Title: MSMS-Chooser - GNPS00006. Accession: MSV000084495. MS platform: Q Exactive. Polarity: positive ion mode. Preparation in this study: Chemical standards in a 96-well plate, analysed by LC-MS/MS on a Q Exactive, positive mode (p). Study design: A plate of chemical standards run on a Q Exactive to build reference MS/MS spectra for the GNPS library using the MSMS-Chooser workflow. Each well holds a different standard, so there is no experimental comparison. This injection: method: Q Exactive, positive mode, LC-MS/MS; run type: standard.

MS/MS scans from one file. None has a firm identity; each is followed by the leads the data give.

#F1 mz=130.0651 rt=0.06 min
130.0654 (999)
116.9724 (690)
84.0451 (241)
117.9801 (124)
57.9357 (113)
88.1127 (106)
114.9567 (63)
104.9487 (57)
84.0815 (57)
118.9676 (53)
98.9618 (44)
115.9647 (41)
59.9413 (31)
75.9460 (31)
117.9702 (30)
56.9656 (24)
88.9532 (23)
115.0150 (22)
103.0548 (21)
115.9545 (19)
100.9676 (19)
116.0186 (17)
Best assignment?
Tentative composition C9H8N+. The call may need more than this one scan. Some main peaks are unassigned, so the spectrum may be mixed.

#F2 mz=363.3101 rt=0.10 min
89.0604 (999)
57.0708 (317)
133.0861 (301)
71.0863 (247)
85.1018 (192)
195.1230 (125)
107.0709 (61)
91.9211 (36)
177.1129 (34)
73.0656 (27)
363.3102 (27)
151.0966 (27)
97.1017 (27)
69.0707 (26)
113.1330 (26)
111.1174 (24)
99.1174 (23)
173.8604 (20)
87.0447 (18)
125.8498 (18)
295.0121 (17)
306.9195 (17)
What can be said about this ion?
[M+H]+ of C20H42O5; probably 3,6,9,12-Tetraoxatetracosan-1-ol, CCCCCCCCCCCCOCCOCCOCCOCCO or a near isomer.
Structure candidates for C20H42O5 [M+H]+, most likely first: 3,6,9,12-Tetraoxatetracosan-1-ol, CCCCCCCCCCCCOCCOCCOCCOCCO: 89%; other: 11%
Fragment ions: 57.0708 C4H9+; 71.0863 C5H11+; 85.1018 C6H13+; 107.0709 C4H11O3+; 195.1230 C8H19O5+; 363.3102 C20H43O5+ (precursor)

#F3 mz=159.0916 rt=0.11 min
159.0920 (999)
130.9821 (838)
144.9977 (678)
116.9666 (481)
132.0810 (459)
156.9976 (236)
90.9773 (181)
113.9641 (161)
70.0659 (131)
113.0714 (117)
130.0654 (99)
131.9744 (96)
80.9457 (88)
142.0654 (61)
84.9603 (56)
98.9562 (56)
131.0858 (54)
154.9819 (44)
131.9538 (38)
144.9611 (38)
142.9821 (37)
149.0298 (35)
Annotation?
Tentative composition C10H11N2+. The call may need more than this one scan.

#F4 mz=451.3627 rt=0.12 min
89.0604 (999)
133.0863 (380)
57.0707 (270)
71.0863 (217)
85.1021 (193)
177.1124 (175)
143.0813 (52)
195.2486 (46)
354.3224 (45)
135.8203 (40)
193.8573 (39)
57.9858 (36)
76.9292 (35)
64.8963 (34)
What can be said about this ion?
[M+H]+ of C24H50O7; a weak lead is Hexaethylene glycol monododecyl ether, CCCCCCCCCCCCOCCOCCOCCOCCOCCOCCO or something close to it.
Structure candidates for C24H50O7 [M+H]+, most likely first: Hexaethylene glycol monododecyl ether, CCCCCCCCCCCCOCCOCCOCCOCCOCCOCCO: 54%; other: 46%
Fragment ions: 57.0707 C4H9+; 71.0863 C5H11+; 85.1021 C6H13+
